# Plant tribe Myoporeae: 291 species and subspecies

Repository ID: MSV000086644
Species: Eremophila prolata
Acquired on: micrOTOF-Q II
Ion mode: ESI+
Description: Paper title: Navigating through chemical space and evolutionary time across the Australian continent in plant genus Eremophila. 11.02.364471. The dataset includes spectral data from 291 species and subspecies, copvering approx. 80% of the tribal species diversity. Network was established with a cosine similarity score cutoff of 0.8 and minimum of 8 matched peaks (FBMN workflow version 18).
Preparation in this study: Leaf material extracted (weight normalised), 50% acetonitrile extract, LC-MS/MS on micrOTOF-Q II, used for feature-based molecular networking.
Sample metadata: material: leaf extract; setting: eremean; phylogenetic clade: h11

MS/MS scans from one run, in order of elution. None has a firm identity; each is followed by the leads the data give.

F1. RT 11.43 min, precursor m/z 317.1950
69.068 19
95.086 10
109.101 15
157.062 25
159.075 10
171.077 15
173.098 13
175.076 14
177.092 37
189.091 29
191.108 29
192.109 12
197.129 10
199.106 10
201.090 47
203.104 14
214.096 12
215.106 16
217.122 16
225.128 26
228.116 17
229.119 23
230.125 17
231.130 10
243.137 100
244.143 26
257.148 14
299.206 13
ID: Reads as calcium adduct ion (CaC14H33N2OS+). Estimated probability 0.53.

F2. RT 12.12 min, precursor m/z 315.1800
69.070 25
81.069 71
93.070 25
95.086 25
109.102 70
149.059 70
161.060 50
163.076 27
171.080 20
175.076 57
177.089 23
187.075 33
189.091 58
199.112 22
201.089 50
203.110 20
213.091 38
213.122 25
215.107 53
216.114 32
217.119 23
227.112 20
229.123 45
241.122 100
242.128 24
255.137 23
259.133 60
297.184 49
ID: Reads as calcium adduct ion (CaC15H31O4+). Estimated probability 0.66.

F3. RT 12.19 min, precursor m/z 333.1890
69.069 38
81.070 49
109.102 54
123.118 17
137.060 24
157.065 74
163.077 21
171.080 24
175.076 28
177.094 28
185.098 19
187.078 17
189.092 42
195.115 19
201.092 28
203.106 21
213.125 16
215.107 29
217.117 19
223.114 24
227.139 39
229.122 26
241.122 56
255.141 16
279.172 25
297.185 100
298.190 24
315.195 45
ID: Reads as calcium adduct ion (CaC15H33O5+). Estimated probability 0.66.

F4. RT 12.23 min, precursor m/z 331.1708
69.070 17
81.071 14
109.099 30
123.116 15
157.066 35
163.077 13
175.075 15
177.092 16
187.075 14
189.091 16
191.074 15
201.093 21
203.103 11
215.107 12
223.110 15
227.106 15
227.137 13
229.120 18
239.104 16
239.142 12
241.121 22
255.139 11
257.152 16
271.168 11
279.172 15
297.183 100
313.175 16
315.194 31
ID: Ion formula probably C16H27O7+. A better scan would help confirm this. Much of the strong signal is not assigned to this ion.

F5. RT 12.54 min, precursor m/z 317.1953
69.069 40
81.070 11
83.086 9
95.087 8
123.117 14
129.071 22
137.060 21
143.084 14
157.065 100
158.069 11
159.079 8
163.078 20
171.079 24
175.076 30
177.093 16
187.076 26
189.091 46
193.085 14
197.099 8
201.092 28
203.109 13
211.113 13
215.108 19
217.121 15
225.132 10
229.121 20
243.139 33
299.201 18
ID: Reads as calcium adduct ion (CaC11H32N3O3Na+). Estimated probability 0.64.

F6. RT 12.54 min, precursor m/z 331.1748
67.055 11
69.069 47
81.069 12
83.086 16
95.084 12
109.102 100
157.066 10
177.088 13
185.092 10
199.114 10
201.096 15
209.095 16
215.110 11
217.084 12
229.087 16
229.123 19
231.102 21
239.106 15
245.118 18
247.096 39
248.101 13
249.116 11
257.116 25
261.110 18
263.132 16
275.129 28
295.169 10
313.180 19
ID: Ion formula probably C16H27O7+. The call may need more than this one scan. Estimated probability 0.55.
Annotated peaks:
- m/z 261.110 C15H17O4+ (CH10O3 lost)
- m/z 247.096 C14H15O4+ (C2H12O3 lost)
- m/z 245.118 C15H17O3+ (CH10O4 lost)
- m/z 231.102 C14H15O3+ (C2H12O4 lost)
- m/z 229.123 C15H17O2+ (CH10O5 lost)
- m/z 229.087 C14H13O3+ (C2H14O4 lost)
- m/z 217.084 C13H13O3+ (C3H14O4 lost)
- m/z 157.066 C11H9O+ (C5H18O6 lost)
- m/z 109.102 C8H13+
- m/z 95.084 C7H11+
- m/z 83.086 C6H11+
- m/z 81.069 C6H9+
- m/z 69.069 C5H9+
- m/z 67.055 C5H7+

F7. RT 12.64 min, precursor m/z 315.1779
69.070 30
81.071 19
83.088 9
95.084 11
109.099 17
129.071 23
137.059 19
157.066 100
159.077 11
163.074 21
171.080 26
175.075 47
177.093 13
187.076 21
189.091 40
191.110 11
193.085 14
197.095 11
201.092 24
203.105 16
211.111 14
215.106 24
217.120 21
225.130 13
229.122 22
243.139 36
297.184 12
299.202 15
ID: Reads as calcium adduct ion (CaC13H32O4Na+). Estimated probability 0.67.

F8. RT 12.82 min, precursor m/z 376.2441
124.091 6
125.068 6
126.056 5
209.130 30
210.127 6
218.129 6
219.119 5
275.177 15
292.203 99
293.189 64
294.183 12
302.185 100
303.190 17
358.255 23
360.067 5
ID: Ion formula probably C22H34NO4+. A better scan would help confirm this. Estimated probability 0.74.
Annotated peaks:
- m/z 294.183 C20H24NO+ (C2H10O3 lost)
- m/z 293.189 C21H25O+ (CH9NO3 lost)
- m/z 275.177 C21H23+ (CH11NO4 lost)
- m/z 126.056 C6H8NO2+
